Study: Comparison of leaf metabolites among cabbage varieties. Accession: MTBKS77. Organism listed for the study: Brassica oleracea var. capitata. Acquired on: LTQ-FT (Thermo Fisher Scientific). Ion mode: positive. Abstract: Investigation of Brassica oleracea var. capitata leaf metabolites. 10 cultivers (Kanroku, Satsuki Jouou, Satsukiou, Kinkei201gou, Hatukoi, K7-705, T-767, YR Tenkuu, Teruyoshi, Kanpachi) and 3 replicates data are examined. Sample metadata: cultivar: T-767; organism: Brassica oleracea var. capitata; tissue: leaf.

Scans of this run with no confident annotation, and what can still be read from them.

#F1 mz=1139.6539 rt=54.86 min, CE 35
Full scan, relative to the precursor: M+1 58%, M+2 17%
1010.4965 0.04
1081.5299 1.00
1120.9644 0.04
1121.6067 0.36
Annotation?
Tentative composition C60H92KN8O11+. Another ion of the same compound would help confirm this. Much of the strong signal is not assigned to this ion.

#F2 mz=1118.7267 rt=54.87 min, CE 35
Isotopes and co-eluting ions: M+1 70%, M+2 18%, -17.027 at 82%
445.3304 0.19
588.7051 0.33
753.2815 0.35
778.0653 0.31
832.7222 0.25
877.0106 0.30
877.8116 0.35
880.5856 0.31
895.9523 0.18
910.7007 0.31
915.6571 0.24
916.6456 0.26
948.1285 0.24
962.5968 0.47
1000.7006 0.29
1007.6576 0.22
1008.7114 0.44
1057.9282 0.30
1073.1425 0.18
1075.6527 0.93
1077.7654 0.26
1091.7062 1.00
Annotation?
Tentative composition C60H96N9O11+. Another ion of the same compound would help confirm this. Much of the strong signal is not assigned to this ion.

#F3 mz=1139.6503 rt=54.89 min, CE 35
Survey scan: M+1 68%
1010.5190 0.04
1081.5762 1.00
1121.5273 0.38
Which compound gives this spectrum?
[M+K]+ of C60H92N8O11; a weak lead is Aureobasidin A, CCC(C)C1NC(=O)C2CCCN2C(=O)C(Cc2ccccc2)N(C)C(=O)C(Cc2ccccc2)NC(=O)C(C(C)C)N(C)C(=O)C(C(C)CC)OC(=O)C(C(C)(C)O)N(C)C(=O)C(CC(C)C)NC(=O)C(C(C)C)N(C)C1=O or something close to it. Another ion of the same compound would help confirm this. Estimated probability 0.68.
Assigned peaks: 1010.5190: C54H77KN5O11+; 1081.5762: C56H82KN8O11+ (C4H10 lost)

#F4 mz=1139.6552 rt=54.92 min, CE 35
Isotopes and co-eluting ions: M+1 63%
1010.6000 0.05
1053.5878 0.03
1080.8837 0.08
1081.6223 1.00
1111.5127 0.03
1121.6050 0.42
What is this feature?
Tentative composition C60H92KN8O11+. Another ion of the same compound would help confirm this.

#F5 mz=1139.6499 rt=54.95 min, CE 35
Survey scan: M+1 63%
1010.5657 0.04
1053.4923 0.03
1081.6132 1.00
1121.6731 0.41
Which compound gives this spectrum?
[M+K]+ of C60H92N8O11; a weak lead is Aureobasidin A, CCC(C)C1NC(=O)C2CCCN2C(=O)C(Cc2ccccc2)N(C)C(=O)C(Cc2ccccc2)NC(=O)C(C(C)C)N(C)C(=O)C(C(C)CC)OC(=O)C(C(C)(C)O)N(C)C(=O)C(CC(C)C)NC(=O)C(C(C)C)N(C)C1=O or something close to it. Another ion of the same compound would help confirm this. Estimated probability 0.52.

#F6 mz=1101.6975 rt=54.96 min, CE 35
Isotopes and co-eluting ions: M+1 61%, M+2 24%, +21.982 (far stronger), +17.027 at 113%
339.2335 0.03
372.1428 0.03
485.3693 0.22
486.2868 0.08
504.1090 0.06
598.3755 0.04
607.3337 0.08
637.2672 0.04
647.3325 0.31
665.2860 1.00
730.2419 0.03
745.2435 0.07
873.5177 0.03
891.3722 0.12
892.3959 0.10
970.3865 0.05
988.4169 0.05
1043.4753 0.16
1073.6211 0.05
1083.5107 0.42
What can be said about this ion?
[M+H]+ of C60H92N8O11; a weak lead is Aureobasidin A, CCC(C)C1NC(=O)C2CCCN2C(=O)C(Cc2ccccc2)N(C)C(=O)C(Cc2ccccc2)NC(=O)C(C(C)C)N(C)C(=O)C(C(C)CC)OC(=O)C(C(C)(C)O)N(C)C(=O)C(CC(C)C)NC(=O)C(C(C)C)N(C)C1=O or something close to it. A better scan would help confirm this. Estimated probability 0.52.
Candidates for C60H92N8O11 [M+H]+, with the chance of each: 0.52 Aureobasidin A, CCC(C)C1NC(=O)C2CCCN2C(=O)C(Cc2ccccc2)N(C)C(=O)C(Cc2ccccc2)NC(=O)C(C(C)C)N(C)C(=O)C(C(C)CC)OC(=O)C(C(C)(C)O)N(C)C(=O)C(CC(C)C)NC(=O)C(C(C)C)N(C)C1=O; 0.03 CCC(C)C1OC(=O)C(C(C)(C)O)N(C)C(=O)C(CC(C)C)NC(=O)C(C(C)C)N(C)C(=O)C(CC(C)C)NC(=O)C2CCCN2C(=O)C(Cc2ccccc2)N(C)C(=O)C(Cc2ccccc2)NC(=O)C(C(C)C)N(C)C1=O; 0.45 not listed

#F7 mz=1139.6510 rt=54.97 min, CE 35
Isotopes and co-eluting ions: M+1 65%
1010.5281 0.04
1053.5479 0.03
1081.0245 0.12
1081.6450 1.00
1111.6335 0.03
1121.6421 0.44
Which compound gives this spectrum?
[M+K]+ of C60H92N8O11; a weak lead is Aureobasidin A, CCC(C)C1NC(=O)C2CCCN2C(=O)C(Cc2ccccc2)N(C)C(=O)C(Cc2ccccc2)NC(=O)C(C(C)C)N(C)C(=O)C(C(C)CC)OC(=O)C(C(C)(C)O)N(C)C(=O)C(CC(C)C)NC(=O)C(C(C)C)N(C)C1=O or something close to it. Another ion of the same compound would help confirm this. Estimated probability 0.68.
Assigned peaks: 1121.6421: C60H90KN8O10+ (H2O lost)

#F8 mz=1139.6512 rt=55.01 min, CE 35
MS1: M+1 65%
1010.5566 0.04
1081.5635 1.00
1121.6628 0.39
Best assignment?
[M+K]+ of C60H92N8O11; a weak lead is Aureobasidin A, CCC(C)C1NC(=O)C2CCCN2C(=O)C(Cc2ccccc2)N(C)C(=O)C(Cc2ccccc2)NC(=O)C(C(C)C)N(C)C(=O)C(C(C)CC)OC(=O)C(C(C)(C)O)N(C)C(=O)C(CC(C)C)NC(=O)C(C(C)C)N(C)C1=O or something close to it. Another ion of the same compound would help confirm this. Estimated probability 0.52.
Assigned peaks: 1081.5635: C56H82KN8O11+ (C4H10 lost)
